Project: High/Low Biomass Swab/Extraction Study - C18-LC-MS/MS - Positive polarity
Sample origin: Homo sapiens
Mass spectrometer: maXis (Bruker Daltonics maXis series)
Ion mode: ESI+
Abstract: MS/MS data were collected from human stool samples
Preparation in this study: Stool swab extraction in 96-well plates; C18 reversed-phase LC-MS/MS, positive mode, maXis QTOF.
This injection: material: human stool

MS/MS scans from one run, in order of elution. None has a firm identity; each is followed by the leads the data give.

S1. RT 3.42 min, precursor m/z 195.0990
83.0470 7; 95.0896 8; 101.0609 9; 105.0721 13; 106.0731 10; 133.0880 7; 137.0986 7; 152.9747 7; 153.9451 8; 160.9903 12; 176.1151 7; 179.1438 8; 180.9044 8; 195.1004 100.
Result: The ion is C9H16NaO3+. Another ion of the same compound would help confirm this.

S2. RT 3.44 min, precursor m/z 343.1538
105.0346 28 (C7H5O+); 106.0350 7; 111.0822 8; 111.1032 6; 123.0452 5 (C7H7O2+); 163.0753 100 (C10H11O2+); 164.0779 18; 173.1214 14; 195.0688 5; 205.1639 5; 238.0933 5; 238.1011 6; 265.1147 5; 309.1743 10.
Result: Likely Di(propylene glycol) dibenzoate, CC(COCC(C)OC(=O)c1ccccc1)OC(=O)c1ccccc1 or a close isomer (C20H22O5, [M+H]+).
Candidates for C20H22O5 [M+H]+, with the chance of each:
Di(propylene glycol) dibenzoate, CC(COCC(C)OC(=O)c1ccccc1)OC(=O)c1ccccc1 45%
2-(2-benzoyloxypropoxy)propyl benzoate, CC(COC(=O)c1ccccc1)OCC(C)OC(=O)c1ccccc1 6%
3-(3-benzoyloxypropoxy)propyl benzoate, O=C(OCCCOCCCOC(=O)c1ccccc1)c1ccccc1 5%
not listed 44%

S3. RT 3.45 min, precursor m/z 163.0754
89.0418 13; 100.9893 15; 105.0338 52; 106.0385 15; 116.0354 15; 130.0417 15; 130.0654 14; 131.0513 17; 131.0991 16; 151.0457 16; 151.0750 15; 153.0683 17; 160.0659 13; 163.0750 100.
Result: Best ion formula, uncertain: C10H11O2+. May be an in-source fragment.

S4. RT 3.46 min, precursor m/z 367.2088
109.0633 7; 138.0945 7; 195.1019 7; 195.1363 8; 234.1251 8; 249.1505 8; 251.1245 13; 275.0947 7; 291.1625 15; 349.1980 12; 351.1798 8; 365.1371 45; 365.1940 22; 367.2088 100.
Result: Losses from the precursor: H2O to 349.1980.

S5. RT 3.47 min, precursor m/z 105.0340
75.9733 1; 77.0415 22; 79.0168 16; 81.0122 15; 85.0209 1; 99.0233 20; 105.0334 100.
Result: The ion is C7H5O+. This scan alone may not settle the call.

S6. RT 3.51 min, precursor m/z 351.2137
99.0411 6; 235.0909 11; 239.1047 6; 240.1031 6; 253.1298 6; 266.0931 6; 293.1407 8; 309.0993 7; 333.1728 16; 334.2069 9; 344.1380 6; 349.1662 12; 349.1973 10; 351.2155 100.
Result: Best ion formula, uncertain: C18H32NaO5+. Another ion of the same compound would help confirm this.

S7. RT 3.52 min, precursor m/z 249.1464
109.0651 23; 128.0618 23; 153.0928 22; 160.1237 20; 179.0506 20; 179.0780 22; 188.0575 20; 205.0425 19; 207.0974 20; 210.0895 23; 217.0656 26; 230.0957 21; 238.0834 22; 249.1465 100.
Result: Best ion formula, uncertain: C13H22NaO3+. Another ion of the same compound would help confirm this. Some main peaks are unassigned, so the spectrum may be mixed.

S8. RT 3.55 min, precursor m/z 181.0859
97.0625 13; 104.8887 11; 105.0337 100 (C7H5O+); 106.0378 14; 123.0434 20 (C7H7O2+); 123.0848 10; 124.0572 11; 135.0807 9 (C9H11O+); 137.1405 11; 150.0637 10; 163.0732 15; 164.0753 17; 166.0623 12; 181.0846 32 (C10H13O3+ precursor).
Result: Likely formula C10H12O3 ([M+H]+, ion C10H13O3+).
Candidates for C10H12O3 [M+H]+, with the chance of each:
2-hydroxypropyl benzoate, CC(O)COC(=O)c1ccccc1 38%
4-ethylidene-2,6-dimethoxycyclohexa-2,5-dien-1-one, CC=C1C=C(OC)C(=O)C(OC)=C1 4%
not listed 58%

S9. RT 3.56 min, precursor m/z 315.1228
105.0352 10; 107.0497 41 (C7H7O+); 133.0673 7; 135.1223 6; 149.0600 100 (C9H9O2+); 150.0645 11; 167.1452 8; 170.9997 5; 187.1152 9; 211.0726 8; 237.0921 6 (C16H13O2+); 279.1526 7; 281.1491 10; 297.1638 8.
Result: Likely formula C18H18O5 ([M+H]+, ion C18H19O5+).

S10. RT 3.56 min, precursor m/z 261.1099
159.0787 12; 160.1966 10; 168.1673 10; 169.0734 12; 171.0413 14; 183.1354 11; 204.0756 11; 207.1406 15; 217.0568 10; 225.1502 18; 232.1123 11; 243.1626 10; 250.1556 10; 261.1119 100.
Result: Best ion formula, uncertain: C13H18NaO4+. Another ion of the same compound would help confirm this.

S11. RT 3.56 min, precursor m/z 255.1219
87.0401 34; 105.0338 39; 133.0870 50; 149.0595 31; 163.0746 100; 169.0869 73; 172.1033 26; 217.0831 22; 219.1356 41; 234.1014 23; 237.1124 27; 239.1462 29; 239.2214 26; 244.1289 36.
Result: Best ion formula, uncertain: C13H19O5+. This scan alone may not settle the call. Some main peaks are unassigned, so the spectrum may be mixed.

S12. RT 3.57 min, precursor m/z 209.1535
99.0431 19 (C5H7O2+); 99.0802 12 (C6H11O+); 105.0329 29 (C7H5O+); 109.1013 10 (C8H13+); 127.0747 19 (C7H11O2+); 128.0808 9; 131.0876 9; 133.1014 11 (C10H13+); 149.0599 100; 149.1321 11 (C11H17+); 153.0908 25 (C9H13O2+); 165.1270 23 (C11H17O+); 191.1431 18 (C13H19O+); 209.1541 60 (C13H21O2+ precursor).
Result: Best ion formula, uncertain: C13H21O2+.
Candidates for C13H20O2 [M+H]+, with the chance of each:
CC(=O)C=CC12OC1(C)CCCC2(C)C 23%
CC1CC=C2C(C)(C)CC(=O)CC2(C)O1 6%
not listed 71%

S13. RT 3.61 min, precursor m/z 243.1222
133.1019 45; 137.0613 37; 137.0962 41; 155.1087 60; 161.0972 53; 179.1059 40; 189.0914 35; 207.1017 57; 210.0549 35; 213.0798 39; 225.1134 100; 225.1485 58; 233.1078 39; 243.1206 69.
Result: Best ion formula, uncertain: C12H19O5+. Some main peaks are unassigned, so the spectrum may be mixed.

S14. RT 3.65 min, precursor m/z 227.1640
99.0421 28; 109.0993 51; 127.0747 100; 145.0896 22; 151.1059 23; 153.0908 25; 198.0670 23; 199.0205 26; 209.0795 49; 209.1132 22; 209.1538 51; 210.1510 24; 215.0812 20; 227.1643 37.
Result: Best ion formula, uncertain: C13H23O3+. Some main peaks are unassigned, so the spectrum may be mixed.

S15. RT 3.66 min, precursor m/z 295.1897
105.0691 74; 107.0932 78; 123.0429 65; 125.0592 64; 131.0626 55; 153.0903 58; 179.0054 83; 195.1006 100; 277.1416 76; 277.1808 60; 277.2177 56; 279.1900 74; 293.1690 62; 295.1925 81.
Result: Best ion formula, uncertain: C17H27O4+. This scan alone may not settle the call. Some main peaks are unassigned, so the spectrum may be mixed.
